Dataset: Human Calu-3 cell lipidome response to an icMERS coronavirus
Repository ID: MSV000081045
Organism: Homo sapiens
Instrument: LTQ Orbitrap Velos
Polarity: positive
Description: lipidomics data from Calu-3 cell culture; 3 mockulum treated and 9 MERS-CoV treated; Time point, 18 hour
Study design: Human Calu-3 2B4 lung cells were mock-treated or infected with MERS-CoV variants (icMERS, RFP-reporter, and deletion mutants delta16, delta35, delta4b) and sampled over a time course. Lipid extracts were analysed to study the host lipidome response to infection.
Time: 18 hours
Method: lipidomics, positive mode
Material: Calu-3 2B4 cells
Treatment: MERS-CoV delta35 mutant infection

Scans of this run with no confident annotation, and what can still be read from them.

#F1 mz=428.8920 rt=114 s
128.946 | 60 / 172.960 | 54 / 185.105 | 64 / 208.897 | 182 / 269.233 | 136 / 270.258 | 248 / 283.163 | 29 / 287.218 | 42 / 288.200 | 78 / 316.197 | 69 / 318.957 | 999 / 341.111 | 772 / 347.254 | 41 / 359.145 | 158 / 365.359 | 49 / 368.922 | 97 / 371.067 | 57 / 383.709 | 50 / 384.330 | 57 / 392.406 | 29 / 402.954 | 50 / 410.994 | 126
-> Ion formula probably C16H8BrCl2O5+. Much of the strong signal is not assigned to this ion.

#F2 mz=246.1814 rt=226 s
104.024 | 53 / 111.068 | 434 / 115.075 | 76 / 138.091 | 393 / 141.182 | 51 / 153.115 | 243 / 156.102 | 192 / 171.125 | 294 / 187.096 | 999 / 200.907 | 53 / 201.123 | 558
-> Mass differences fit C2H7N to 201.123. Low-mass fragments fit 156.102 C8H14NO2+, 138.091 C8H12NO+, 115.075 C6H11O2+.

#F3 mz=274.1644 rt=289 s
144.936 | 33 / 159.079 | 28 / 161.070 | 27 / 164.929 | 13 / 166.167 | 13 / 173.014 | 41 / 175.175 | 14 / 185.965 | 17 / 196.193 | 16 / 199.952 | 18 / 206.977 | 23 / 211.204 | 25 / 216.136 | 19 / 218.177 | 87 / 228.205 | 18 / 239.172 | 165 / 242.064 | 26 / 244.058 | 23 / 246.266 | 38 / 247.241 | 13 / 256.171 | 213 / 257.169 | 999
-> Ion formula C13H24NO5+; adduct and structure open. A better scan would help confirm this. Much of the strong signal is not assigned to this ion.

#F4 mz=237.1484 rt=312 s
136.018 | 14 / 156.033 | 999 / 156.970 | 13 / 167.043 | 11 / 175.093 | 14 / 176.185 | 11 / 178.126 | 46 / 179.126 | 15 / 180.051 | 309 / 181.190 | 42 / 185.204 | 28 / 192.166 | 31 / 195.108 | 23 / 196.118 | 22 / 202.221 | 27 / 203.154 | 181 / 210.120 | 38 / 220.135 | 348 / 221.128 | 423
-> Ion formula probably C14H21O3+. This ion alone may not settle the call. Much of the strong signal is not assigned to this ion.

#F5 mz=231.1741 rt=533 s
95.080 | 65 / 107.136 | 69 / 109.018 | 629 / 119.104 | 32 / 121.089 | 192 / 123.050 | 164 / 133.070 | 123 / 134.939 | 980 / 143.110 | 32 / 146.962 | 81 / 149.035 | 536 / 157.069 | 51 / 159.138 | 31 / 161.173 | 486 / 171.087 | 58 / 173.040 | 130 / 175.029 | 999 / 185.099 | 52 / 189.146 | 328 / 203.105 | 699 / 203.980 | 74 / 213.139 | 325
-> Ion formula C16H23O+; adduct and structure open. A better scan would help confirm this. Much of the strong signal is not assigned to this ion.

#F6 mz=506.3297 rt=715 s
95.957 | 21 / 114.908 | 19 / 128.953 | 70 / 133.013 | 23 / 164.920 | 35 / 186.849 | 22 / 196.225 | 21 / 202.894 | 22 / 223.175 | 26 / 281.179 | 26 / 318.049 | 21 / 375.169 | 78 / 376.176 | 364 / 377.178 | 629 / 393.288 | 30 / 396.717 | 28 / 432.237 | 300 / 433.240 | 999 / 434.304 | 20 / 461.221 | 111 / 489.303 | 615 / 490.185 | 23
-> Formula candidates: C29H48NO4S+, score 0.33. Mass differences fit NH3 to 489.303.

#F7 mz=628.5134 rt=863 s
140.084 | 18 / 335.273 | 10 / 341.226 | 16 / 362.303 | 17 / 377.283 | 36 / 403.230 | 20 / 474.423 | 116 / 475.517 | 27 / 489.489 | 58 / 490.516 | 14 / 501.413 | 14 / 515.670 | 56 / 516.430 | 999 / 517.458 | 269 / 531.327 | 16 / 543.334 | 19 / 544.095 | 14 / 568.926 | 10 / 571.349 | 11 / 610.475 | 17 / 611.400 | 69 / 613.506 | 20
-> Ion formula probably C36H70NO7+.

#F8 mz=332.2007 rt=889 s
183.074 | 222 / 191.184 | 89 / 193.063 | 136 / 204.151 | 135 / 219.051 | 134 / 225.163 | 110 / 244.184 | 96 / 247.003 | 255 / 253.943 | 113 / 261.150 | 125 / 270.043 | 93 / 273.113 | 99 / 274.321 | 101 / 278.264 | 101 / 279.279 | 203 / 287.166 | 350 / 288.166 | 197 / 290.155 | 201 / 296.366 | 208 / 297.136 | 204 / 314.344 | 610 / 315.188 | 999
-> Mass differences fit C3H6 to 290.155.
